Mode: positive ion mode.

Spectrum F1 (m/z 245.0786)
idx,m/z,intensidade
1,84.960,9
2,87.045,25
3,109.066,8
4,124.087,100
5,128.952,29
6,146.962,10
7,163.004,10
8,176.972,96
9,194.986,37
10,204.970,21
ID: The ion is C12H14NaO4+. Another ion of the same compound would help confirm this. Some main peaks are unassigned, so the spectrum may be mixed. Retention 255 s.

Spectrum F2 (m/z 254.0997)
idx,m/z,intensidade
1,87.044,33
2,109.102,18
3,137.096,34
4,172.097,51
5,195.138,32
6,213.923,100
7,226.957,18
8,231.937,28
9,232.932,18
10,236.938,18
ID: Ion formula probably C10H17NNaO5+. The call may need more than this one scan. Some main peaks are unassigned, so the spectrum may be mixed. Retention 256 s.

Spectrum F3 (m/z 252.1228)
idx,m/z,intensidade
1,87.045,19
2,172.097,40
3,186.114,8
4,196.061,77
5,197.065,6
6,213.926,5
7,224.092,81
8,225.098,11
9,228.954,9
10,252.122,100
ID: Tentatively CCOC(=O)c1cc(C(=O)OCC)c(C)nc1C (C13H17NO4, [M+H]+). Class: Pyridines and derivatives. A better scan would help confirm this. Retention 259 s.
Peak assignments: m/z 252.122 C13H18NO4+ (precursor) | m/z 224.092 C11H14NO4+ (C2H4 lost) | m/z 196.061 C9H10NO4+ (C4H8 lost) | m/z 172.097 C8H14NO3+ (C5H4O lost) | m/z 87.045 C4H7O2+ (C9H11NO2 lost)
Candidates for C13H17NO4 [M+H]+, with the chance of each: CCOC(=O)c1cc(C(=O)OCC)c(C)nc1C, p=0.66 | diethyl 2-ethylpyridine-3,5-dicarboxylate, CCOC(=O)c1cnc(CC)c(C(=O)OCC)c1, p=0.07 | not listed, p=0.27

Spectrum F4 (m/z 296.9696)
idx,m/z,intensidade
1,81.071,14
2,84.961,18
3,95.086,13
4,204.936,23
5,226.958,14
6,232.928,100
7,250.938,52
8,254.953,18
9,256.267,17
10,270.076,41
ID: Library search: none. Formula: undetermined. Retention 260 s.

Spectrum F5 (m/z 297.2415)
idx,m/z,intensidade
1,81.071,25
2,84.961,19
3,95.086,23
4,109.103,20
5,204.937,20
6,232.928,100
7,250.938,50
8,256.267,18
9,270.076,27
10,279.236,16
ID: The ion is C18H33O3+. A better scan would help confirm this. Some main peaks are unassigned, so the spectrum may be mixed. Retention 260 s.

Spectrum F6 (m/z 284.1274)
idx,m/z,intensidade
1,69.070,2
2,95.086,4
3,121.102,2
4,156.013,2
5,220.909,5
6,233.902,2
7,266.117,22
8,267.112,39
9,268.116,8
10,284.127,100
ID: Ion formula probably C17H18NO3+. The call may need more than this one scan. Retention 260 s.

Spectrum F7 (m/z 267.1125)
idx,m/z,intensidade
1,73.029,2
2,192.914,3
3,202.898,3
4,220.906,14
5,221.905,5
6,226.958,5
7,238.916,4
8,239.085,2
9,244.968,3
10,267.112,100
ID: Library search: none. Formula: undetermined. Retention 261 s.

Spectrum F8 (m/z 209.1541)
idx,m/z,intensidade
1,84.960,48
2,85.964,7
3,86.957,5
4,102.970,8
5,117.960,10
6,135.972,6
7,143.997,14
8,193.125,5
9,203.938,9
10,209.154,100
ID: Ion formula probably C13H21O2+. A better scan would help confirm this. Retention 261 s.

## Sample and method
MS platform: Q Exactive
Preparation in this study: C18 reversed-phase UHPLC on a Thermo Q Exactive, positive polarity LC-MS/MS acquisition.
This injection: method: C18 RP-UHPLC, positive mode, Q Exactive; run type: standard
Study: ONR HumanStudy
